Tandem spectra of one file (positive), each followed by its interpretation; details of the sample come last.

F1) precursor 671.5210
333.239 999 C19H34NaO3+
361.268 428 C21H38NaO3+
334.238 167
362.273 103
359.246 50
335.242 43
360.254 38
226.947 29
365.126 29
357.235 26
283.258 21
361.174 21
362.156 20
363.265 20
Interpretation: Tentative composition C40H72NaO6+. (p = 0.70). Retention 439 s.

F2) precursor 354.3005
312.290 999 C19H38NO2+ (loss of C2H2O)
280.264 502 C18H34NO+ (loss of C3H6O2)
142.157 197
313.283 194
154.125 152
281.262 125
354.301 121 C21H40NO3+ precursor
184.072 117
186.146 114
245.220 114
109.103 79
123.115 73 C9H15+
133.103 65
280.192 64
Interpretation: Tentative composition C21H40NO3+. (p = 0.89). Retention 455 s.

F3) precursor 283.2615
121.100 999 C9H13+
135.117 809
107.085 788 C8H11+
109.100 692 C8H13+
149.133 372 C11H17+
95.083 317
177.163 271
97.099 251
139.113 250
97.065 249 C6H9O+
191.179 245
247.233 170
163.148 159
111.083 159
Interpretation: Tentative composition C18H35O2+. This scan alone may not settle the call. (p = 0.80). Retention 456 s.

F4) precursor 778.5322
184.072 999 C5H15NO4P+
146.979 177
595.474 128
778.544 100 C44H77NO8P+ precursor
596.467 69 C38H62NO4+
573.502 61
146.945 56
184.028 47
720.409 46
184.889 45
210.112 45 C11H16NO3+
329.237 44
463.222 42 C25H36O6P+
573.474 42
Interpretation: Tentatively the lipid PC 36:6 (C44H76NO8P, [M+H]+). (p = 0.66). Retention 480 s.

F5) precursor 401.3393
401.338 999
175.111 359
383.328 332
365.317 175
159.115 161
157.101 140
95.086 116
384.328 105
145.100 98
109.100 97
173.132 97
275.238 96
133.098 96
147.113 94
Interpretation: Ion C27H45O2+, likely [M+H]+ of C27H44O2; structure open. Retention 481 s.

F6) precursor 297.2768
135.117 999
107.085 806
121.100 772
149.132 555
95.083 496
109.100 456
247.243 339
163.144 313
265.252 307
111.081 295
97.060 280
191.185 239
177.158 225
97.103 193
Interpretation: Tentative composition C19H37O2+. This scan alone may not settle the call. Retention 504 s.

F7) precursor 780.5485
184.072 999
146.980 451
597.484 195
721.466 142
575.498 140 C35H68NaO4+
780.554 119
598.487 83
722.481 49
576.497 48
185.078 36
216.916 21
147.971 19
239.243 18
200.953 18
Interpretation: Tentative composition C42H80NNaO8P+. Likely class: Glycerophospholipids. (p = 0.62). Retention 509 s.

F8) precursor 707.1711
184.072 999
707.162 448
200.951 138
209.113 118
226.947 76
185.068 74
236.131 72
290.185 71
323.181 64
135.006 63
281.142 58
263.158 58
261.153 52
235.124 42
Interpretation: Reads as siloxane background ion. This scan alone may not settle the call. (p = 0.91). Retention 516 s.

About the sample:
Source given for the study: animalia
Instrument: maXis
Preparation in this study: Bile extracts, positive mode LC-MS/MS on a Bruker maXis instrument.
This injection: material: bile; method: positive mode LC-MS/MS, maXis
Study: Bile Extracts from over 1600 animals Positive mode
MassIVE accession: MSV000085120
